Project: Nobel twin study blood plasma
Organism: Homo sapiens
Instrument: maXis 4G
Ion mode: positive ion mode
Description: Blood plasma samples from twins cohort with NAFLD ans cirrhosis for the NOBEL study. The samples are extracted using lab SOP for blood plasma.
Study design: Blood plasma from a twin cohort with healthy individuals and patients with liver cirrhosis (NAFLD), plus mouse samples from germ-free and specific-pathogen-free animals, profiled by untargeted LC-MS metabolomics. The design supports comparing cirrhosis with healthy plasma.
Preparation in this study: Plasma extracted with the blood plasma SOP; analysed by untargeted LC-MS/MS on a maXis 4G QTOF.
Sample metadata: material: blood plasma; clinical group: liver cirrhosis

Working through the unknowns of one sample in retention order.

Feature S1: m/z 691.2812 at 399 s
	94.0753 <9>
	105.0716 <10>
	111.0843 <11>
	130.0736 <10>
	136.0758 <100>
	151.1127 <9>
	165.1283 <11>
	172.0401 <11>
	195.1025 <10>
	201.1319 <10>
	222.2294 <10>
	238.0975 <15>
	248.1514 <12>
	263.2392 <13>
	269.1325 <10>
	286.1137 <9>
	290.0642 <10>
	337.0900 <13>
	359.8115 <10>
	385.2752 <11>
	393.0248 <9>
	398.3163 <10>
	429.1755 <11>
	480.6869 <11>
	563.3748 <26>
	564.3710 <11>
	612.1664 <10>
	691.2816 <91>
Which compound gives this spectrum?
By mass alone: 136.0758 C8H10NO+. Commonly read as 136.0758 (tyrosine immonium), though other structures fit.

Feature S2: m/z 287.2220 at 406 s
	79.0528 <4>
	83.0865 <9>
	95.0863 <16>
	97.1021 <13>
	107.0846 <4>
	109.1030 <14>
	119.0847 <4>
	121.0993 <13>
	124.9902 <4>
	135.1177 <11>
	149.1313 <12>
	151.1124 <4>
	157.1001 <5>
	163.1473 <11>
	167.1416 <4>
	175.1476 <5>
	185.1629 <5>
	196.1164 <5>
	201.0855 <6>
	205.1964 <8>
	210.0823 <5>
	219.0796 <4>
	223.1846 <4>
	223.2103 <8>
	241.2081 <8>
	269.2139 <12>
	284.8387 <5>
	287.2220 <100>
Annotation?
Tentative composition C16H31O4+.

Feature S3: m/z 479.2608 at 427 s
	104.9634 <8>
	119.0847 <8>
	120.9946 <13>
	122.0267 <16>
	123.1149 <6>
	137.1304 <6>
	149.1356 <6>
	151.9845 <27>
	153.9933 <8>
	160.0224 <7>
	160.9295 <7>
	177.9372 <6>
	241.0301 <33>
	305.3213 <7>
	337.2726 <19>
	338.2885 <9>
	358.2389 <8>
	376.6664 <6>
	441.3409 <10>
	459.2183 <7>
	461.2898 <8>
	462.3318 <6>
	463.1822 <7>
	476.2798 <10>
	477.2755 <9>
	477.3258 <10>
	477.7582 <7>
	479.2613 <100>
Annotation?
No confident match or formula.

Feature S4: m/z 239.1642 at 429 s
	123.0807 <6> <C8H11O+ (C6H12O2 lost)>
	179.1426 <100> <C12H19O+ (C2H4O2 lost)>
	180.1455 <6>
	239.1626 <80> <C14H23O3+ precursor>
Identity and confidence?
The ion is C14H23O3+. This scan alone may not settle the call.

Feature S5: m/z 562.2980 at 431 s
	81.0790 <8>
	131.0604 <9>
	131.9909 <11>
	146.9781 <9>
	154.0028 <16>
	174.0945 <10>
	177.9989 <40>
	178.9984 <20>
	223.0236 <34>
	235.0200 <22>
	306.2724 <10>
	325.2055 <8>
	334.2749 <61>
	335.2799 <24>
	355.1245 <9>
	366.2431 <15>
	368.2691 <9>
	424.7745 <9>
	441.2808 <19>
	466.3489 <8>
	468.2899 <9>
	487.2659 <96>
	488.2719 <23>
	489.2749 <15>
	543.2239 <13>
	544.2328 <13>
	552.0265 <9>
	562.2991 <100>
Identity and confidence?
Precursor loses C2H5NO2 to 487.2659. By mass alone: 131.0604 C8H7N2+.

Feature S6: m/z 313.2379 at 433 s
	79.0530 <6>
	81.0701 <6> <C6H9+>
	95.0861 <7> <C7H11+>
	107.0854 <6> <C8H11+>
	121.1016 <12> <C9H13+ (C9H20O4 lost)>
	133.1031 <4>
	135.1171 <6> <C10H15+ (C8H18O4 lost)>
	161.1323 <4> <C12H17+ (C6H16O4 lost)>
	277.2167 <100> <C18H29O2+ (2 H2O lost)>
	278.2206 <14>
	295.2285 <30>
What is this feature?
Ion C18H33O4+, likely [M+H]+ of C18H32O4; structure open.

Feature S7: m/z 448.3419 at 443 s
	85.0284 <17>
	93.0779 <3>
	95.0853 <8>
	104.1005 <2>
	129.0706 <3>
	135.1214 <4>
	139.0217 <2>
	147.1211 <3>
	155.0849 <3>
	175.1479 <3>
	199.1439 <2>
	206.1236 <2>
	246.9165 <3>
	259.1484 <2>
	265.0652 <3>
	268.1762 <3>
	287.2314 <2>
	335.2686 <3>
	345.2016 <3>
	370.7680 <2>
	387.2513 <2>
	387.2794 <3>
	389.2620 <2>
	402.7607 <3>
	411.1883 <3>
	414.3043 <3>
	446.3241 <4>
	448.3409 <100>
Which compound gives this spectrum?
Tentative composition C27H46NO4+.

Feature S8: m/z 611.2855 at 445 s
	104.1075 <9> <C5H14NO+>
	146.9774 <4>
	200.0917 <4> <C9H14NO4+>
	209.1050 <7>
	211.1182 <6>
	219.0990 <4>
	237.0981 <4> <C10H13N4O3+>
	238.1147 <8>
	239.1176 <14> <C15H15N2O+>
	248.1276 <4> <C14H18NO3+>
	251.1119 <5>
	253.1339 <4> <C16H17N2O+>
	298.1357 <4>
	298.8692 <4>
	311.1385 <80> <C18H19N2O3+>
	312.1069 <6>
	312.1423 <13>
	313.1495 <8> <C13H21N4O5+>
	330.1558 <6>
	331.1687 <4> <C23H23O2+>
	418.1603 <4>
	421.1864 <4> <C23H25N4O4+ (C12H14O2 lost)>
	436.1808 <6>
	437.1978 <7>
	459.2015 <6> <C26H27N4O4+ (C9H12O2 lost)>
	465.2326 <4> <C34H29N2+ (CH10N2O6 lost)>
	594.2708 <7>
	611.2849 <100> <C35H39N4O6+ precursor>
Best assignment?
Tentative composition C35H39N4O6+. This scan alone may not settle the call.
Ranked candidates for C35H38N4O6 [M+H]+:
  C=CC1=C(C)C(C=c2[nH]c(=Cc3[nH]c(C=C4NC(=O)C(C)=C4C=C)c(C)c3CCC(=O)OC)c(CCC(=O)OC)c2C)=NC1=O, p=10%
  COc1cc(-c2ccc(N3CCCN(c4ccc(-c5cc(OC)c(C(C)=O)c(OC)c5)cn4)CC3)nc2)cc(OC)c1C(C)=O, p=6%
  something else, p=84%
